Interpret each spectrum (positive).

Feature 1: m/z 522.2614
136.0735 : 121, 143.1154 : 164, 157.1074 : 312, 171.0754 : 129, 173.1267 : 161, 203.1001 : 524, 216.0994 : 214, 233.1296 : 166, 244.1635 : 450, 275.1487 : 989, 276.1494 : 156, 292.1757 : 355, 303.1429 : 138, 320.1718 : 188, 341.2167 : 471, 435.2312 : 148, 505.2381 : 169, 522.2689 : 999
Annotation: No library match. No formula scored well. Elutes at 1.7 min.

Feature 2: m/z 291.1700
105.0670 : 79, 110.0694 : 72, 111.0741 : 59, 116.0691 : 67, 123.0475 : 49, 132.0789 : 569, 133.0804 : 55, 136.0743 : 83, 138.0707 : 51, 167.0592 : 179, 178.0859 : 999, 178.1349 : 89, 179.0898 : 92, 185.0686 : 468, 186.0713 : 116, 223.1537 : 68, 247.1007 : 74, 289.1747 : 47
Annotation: C16H23N2O3+; most likely C16H22N2O3 as [M+H]+. No structure assigned. A better scan would help confirm this. Elutes at 7.3 min.
Annotated peaks: 116.0691 C5H10NO2+ | 132.0789 C9H10N+ | 136.0743 C8H10NO+ | 178.0859 C10H12NO2+

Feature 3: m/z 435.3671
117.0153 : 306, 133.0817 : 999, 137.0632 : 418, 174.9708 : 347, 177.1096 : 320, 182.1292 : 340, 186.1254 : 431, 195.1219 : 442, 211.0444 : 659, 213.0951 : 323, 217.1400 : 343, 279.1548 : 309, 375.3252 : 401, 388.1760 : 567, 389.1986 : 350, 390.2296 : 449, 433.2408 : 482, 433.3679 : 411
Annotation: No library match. No formula scored well. Elutes at 10.0 min.

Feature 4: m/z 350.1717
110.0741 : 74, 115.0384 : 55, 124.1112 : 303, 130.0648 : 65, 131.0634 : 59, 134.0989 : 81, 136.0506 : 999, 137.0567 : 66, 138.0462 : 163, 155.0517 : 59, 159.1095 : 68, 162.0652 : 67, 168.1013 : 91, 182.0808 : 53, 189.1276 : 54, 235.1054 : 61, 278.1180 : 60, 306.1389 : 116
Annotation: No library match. No formula scored well. Fragments with one fitting formula: 130.0648 C9H8N+, 124.1112 C8H14N+, 115.0384 C5H7O3+. Elutes at 8.4 min.

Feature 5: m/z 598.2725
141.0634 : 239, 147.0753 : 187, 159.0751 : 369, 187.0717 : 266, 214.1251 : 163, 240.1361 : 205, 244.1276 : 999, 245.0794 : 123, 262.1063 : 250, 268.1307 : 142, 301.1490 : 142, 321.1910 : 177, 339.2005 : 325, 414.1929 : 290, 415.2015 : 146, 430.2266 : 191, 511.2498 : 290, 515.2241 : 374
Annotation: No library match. No formula scored well. Fragments with one fitting formula: 159.0751 C6H11N2O3+. Elutes at 2.3 min.

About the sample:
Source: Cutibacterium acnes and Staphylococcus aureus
Instrument: maXis
Study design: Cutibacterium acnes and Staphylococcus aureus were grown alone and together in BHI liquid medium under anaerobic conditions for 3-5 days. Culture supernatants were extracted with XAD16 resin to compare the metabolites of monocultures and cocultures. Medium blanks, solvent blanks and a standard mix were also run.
Sample metadata: treatment: coculture; setting: anaerobic culture; method: C18 reversed phase, ESI positive, maXis Q-TOF; strain: KPA171202 and JE2; material: culture supernatant XAD16 extract; medium: BHI liquid medium
Study: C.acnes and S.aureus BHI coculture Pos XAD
